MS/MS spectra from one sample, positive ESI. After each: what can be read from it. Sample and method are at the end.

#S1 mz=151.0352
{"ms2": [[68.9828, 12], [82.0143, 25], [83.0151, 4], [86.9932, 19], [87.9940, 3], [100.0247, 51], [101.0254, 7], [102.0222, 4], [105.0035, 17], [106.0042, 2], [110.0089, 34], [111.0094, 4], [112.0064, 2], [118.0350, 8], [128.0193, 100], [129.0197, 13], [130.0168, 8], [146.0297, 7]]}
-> Likely magnesium adduct ion: MgC5H7N2O2+. Retention time: 0.2 min.

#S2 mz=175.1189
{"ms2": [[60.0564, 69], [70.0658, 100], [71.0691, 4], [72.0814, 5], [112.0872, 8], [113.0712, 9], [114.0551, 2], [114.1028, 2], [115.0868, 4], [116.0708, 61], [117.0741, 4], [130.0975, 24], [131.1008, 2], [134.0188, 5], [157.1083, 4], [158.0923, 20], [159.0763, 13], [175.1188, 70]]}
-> [M+H]+ of C6H14N4O2; best candidate, uncertain: Arginine, NC(N)=NCCCC(N)C(=O)O. Retention time: 0.2 min.
Chance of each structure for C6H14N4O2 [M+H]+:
- 0.69 Arginine, NC(N)=NCCCC(N)C(=O)O
- 0.31 none of these
Annotated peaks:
- 175.1188 C6H15N4O2+ precursor
- 158.0923 C6H12N3O2+ (loss of NH3)
- 157.1083 C6H13N4O+ (loss of H2O)
- 130.0975 C5H12N3O+ (loss of CH3NO)
- 116.0708 C5H10NO2+ (loss of CH5N3)
- 115.0868 C5H11N2O+ (loss of CH4N2O)
- 113.0712 C5H9N2O+ (loss of CH6N2O)
- 112.0872 C5H10N3+ (loss of CH5NO2)
- 72.0814 C4H10N+
- 70.0658 C4H8N+

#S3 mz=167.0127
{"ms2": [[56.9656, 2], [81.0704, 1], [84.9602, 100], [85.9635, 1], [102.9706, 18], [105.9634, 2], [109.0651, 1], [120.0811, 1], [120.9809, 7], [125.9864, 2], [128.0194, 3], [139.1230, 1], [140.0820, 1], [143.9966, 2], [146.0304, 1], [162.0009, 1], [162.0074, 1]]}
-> Reads as inorganic or metal-containing ion. Retention time: 0.2 min.

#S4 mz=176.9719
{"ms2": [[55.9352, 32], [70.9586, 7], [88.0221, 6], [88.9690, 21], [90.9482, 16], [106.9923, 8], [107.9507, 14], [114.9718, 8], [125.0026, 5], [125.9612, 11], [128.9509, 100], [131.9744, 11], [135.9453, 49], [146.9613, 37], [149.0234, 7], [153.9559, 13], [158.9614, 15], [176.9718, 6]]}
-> Reads as inorganic or metal-containing ion. Retention time: 0.1 min.

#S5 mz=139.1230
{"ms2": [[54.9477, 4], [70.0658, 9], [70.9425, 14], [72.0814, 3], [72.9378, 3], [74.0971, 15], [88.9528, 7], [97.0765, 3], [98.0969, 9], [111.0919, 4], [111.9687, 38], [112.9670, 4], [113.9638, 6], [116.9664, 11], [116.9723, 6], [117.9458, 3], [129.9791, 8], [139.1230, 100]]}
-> Ion formula probably C8H15N2+. Another ion of the same compound would help confirm this. Retention time: 0.1 min.

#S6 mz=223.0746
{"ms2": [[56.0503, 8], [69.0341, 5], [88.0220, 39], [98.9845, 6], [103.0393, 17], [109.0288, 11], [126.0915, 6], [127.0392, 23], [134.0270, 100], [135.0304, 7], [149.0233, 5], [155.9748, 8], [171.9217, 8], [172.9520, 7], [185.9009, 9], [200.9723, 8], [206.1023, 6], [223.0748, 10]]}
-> [M+H]+ of C7H14N2O4S, probably Cystathionine, NC(CCSCC(N)C(=O)O)C(=O)O. Likely class: Carboxylic acids and derivatives. Retention time: 0.3 min.
Chance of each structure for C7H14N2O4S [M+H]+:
- 0.82 Cystathionine, NC(CCSCC(N)C(=O)O)C(=O)O
- 0.18 none of these
Annotated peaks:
- 223.0748 C7H15N2O4S+ precursor
- 134.0270 C4H8NO2S+ (loss of C3H7NO2)
- 127.0392 C6H7O3+ (loss of CH8N2OS)
- 126.0915 C7H12NO+ (loss of H3NO3S)
- 109.0288 C6H5O2+
- 103.0393 C4H7O3+
- 88.0220 C3H6NS+
- 69.0341 C4H5O+
- 56.0503 C3H6N+

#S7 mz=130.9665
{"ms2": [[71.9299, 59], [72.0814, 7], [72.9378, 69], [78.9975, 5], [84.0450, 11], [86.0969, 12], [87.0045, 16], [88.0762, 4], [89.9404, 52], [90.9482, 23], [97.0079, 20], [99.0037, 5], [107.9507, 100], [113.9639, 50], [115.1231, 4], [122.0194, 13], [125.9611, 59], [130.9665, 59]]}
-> Likely iron adduct ion: FeC2H5NO2+. Retention time: 0.1 min.

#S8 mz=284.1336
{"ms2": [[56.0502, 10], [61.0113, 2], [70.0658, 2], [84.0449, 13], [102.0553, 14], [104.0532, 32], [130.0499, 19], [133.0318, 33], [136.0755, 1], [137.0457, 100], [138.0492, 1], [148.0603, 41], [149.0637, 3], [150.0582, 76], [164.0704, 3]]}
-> Ion formula probably C10H22NO8+. Another ion of the same compound would help confirm this. Retention time: 0.3 min.
Annotated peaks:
- 148.0603 C5H10NO4+
- 137.0457 C4H9O5+
- 130.0499 C5H8NO3+
- 102.0553 C4H8NO2+
- 84.0449 C4H6NO+
- 56.0502 C3H6N+

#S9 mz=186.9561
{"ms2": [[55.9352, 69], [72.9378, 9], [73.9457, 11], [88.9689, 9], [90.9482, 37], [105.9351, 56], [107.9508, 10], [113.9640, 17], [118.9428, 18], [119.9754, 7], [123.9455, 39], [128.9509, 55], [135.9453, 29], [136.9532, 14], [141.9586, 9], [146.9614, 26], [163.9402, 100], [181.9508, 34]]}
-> Reads as inorganic or metal-containing ion. Retention time: 0.1 min.

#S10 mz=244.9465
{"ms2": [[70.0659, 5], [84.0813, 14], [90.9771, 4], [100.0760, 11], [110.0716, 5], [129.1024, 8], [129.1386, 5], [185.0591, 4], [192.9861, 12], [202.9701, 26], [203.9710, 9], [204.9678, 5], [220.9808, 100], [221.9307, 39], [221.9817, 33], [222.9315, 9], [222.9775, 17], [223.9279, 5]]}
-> Reads as inorganic or metal-containing ion. Retention time: 0.2 min.

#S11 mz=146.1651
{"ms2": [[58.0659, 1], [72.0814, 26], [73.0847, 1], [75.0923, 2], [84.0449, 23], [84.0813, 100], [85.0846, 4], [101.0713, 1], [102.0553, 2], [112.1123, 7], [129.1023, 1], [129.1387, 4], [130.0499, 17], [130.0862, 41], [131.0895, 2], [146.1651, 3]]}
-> Composition C7H20N3+; not identified further. Much of the strong signal is not assigned to this ion. Retention time: 0.2 min.

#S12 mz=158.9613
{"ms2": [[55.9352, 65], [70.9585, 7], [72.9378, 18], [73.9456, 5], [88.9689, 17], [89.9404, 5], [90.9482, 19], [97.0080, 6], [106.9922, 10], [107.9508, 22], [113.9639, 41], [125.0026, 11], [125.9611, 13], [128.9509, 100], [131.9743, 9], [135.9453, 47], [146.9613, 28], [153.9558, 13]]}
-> Reads as inorganic or metal-containing ion. Retention time: 0.0 min.

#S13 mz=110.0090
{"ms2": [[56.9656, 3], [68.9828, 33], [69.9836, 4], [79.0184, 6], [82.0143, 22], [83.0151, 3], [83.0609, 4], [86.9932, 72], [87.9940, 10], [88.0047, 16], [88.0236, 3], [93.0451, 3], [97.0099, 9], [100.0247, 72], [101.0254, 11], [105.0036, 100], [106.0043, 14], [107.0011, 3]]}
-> Likely magnesium adduct ion: MgC3H4NO2+. Retention time: 0.2 min.

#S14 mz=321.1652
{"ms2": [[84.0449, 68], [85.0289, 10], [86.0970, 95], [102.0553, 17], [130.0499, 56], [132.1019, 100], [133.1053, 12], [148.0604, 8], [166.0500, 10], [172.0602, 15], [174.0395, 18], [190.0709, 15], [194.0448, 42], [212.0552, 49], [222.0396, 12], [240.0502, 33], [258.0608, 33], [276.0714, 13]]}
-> Ion formula probably C13H25N2O7+. Another ion of the same compound would help confirm this. Retention time: 0.4 min.
Annotated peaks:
- 190.0709 C7H12NO5+
- 174.0395 C6H8NO5+
- 172.0602 C7H10NO4+
- 166.0500 C8H8NO3+
- 148.0604 C5H10NO4+
- 132.1019 C6H14NO2+
- 130.0499 C5H8NO3+
- 102.0553 C4H8NO2+
- 86.0970 C5H12N+
- 85.0289 C4H5O2+
- 84.0449 C4H6NO+

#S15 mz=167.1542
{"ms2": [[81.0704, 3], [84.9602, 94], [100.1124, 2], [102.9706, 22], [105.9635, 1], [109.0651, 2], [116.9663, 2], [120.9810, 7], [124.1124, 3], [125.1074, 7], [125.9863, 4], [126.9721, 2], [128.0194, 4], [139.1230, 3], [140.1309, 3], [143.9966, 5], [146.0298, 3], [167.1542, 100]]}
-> Ion formula probably C10H19N2+. The call may need more than this one scan. Much of the strong signal is not assigned to this ion. Retention time: 0.1 min.

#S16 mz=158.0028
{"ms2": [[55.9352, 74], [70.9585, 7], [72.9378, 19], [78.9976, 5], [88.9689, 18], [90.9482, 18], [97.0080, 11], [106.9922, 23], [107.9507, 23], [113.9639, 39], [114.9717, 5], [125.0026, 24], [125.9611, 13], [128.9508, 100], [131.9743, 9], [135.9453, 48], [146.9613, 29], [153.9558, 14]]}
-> Reads as inorganic or metal-containing ion. Retention time: 0.1 min.

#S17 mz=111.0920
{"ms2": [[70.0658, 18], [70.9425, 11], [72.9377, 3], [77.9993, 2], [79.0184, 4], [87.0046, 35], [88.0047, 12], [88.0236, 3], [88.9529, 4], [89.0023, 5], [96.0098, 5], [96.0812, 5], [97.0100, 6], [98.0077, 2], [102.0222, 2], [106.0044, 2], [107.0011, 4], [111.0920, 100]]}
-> Ion formula probably C6H11N2+. This scan alone may not settle the call. Retention time: 0.1 min.

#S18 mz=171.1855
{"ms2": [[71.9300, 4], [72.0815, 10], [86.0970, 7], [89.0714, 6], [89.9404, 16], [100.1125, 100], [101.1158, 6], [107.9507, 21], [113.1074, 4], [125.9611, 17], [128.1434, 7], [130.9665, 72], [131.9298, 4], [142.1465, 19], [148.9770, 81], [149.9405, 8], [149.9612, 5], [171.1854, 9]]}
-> Composition C10H23N2+; not identified further. This scan alone may not settle the call. Much of the strong signal is not assigned to this ion. Retention time: 0.1 min.

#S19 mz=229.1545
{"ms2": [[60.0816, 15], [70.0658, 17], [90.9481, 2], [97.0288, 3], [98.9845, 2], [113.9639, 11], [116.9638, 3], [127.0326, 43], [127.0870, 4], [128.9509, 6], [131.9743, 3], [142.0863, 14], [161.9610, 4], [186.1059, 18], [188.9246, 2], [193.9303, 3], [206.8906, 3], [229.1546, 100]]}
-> Ion formula probably C11H21N2O3+. This scan alone may not settle the call. Retention time: 0.3 min.

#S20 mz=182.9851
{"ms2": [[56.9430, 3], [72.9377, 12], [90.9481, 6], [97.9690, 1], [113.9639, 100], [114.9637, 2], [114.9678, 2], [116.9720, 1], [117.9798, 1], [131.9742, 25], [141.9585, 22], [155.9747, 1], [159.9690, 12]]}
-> Reads as inorganic or metal-containing ion. Retention time: 0.1 min.

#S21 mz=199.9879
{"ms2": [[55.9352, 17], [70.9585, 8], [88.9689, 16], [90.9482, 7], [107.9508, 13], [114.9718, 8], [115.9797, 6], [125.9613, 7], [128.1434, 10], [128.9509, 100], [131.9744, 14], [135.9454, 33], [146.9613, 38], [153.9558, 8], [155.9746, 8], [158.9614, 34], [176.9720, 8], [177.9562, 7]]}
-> Reads as inorganic or metal-containing ion. Retention time: 0.1 min.

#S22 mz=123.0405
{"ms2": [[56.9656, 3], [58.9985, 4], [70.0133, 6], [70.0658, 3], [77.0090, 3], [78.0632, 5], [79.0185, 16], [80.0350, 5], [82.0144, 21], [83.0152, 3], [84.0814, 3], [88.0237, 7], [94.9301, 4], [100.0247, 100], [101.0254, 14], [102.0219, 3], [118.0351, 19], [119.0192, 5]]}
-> Likely magnesium adduct ion: MgC4H7N2O+. Retention time: 0.2 min.

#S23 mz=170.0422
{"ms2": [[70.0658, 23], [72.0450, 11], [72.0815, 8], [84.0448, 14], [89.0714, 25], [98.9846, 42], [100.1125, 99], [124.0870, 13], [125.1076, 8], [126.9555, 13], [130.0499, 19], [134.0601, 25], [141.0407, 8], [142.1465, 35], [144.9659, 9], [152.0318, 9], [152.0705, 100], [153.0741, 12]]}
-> Ion formula probably C5H9NNaO4+. Much of the strong signal is not assigned to this ion. Retention time: 0.3 min.

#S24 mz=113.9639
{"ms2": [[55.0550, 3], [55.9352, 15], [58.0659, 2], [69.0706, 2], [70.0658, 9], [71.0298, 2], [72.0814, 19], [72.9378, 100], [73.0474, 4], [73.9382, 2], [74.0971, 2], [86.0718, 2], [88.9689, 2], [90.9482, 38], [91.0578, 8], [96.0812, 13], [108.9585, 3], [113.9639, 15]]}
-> Likely iron adduct ion: FeC2H4NO+. Retention time: 0.0 min.

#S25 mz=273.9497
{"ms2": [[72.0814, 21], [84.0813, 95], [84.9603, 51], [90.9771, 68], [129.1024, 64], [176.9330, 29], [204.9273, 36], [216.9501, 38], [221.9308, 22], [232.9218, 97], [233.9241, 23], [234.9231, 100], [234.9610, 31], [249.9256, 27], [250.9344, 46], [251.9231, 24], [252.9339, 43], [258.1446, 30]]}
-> Reads as inorganic or metal-containing ion. Retention time: 0.2 min.

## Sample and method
Species: Homo sapiens
Instrument: Q Exactive
Study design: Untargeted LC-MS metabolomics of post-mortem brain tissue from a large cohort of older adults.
This injection: material: brain tissue
Study: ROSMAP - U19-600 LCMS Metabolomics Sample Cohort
Keywords: brain
